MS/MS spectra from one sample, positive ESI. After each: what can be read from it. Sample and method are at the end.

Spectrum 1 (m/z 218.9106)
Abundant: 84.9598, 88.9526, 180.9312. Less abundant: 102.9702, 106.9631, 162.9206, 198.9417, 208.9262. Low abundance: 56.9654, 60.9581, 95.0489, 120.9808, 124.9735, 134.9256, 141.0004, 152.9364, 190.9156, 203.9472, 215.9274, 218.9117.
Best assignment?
Reads as inorganic or metal-containing ion. It comes off at 17 s.

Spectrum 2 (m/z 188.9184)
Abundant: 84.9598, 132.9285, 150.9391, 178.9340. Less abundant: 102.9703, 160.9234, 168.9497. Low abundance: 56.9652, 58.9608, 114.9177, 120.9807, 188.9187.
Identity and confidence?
Reads as inorganic or metal-containing ion. It comes off at 18 s.

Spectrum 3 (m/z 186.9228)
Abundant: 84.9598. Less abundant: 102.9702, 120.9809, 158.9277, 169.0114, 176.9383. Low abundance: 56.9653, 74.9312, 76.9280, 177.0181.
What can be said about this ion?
Reads as inorganic or metal-containing ion. It comes off at 19 s.

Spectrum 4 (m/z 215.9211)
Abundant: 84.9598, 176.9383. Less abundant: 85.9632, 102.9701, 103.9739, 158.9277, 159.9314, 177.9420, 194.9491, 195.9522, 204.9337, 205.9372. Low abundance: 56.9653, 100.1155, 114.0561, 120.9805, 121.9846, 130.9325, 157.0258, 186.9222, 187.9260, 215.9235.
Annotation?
Reads as inorganic or metal-containing ion. It comes off at 20 s.

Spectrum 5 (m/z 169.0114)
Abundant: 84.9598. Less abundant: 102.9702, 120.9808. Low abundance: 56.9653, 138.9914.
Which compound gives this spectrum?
Reads as inorganic or metal-containing ion. It comes off at 20 s.

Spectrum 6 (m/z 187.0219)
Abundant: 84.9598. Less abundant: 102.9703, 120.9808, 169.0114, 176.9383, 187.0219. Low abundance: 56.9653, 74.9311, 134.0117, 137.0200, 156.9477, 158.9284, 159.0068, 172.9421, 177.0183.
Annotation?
Reads as inorganic or metal-containing ion. It comes off at 21 s.

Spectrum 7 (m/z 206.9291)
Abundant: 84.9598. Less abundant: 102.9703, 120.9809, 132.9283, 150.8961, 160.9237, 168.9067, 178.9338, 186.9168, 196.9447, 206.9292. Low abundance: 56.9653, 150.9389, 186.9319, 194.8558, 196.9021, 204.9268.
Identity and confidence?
Reads as inorganic or metal-containing ion. It comes off at 22 s.

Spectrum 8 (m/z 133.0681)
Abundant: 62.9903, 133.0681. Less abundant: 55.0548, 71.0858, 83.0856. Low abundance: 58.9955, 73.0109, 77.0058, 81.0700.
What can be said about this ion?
Ion C6H13OS+, likely [M+H]+ of C6H12OS; structure open. It comes off at 68 s.
Peak assignments: m/z 55.0548 C4H7+ (C2H6OS lost); m/z 62.9903 CH3OS+ (C5H10 lost); m/z 71.0858 C5H11+ (CH2OS lost); m/z 73.0109 C3H5S+ (C3H8O lost); m/z 77.0058 C2H5OS+ (C4H8 lost); m/z 81.0700 C6H9+ (H4OS lost); m/z 83.0856 C6H11+ (H2OS lost); m/z 133.0681 precursor
Ranked candidates for C6H12OS [M+H]+: 37% 1-sulfinylhexane, CCCCCC=S=O; 14% 3-methyl-1-sulfinylpentane, CCC(C)CC=S=O; 49% other

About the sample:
Source given for the study: environmental samples
Instrument: Q Exactive
Study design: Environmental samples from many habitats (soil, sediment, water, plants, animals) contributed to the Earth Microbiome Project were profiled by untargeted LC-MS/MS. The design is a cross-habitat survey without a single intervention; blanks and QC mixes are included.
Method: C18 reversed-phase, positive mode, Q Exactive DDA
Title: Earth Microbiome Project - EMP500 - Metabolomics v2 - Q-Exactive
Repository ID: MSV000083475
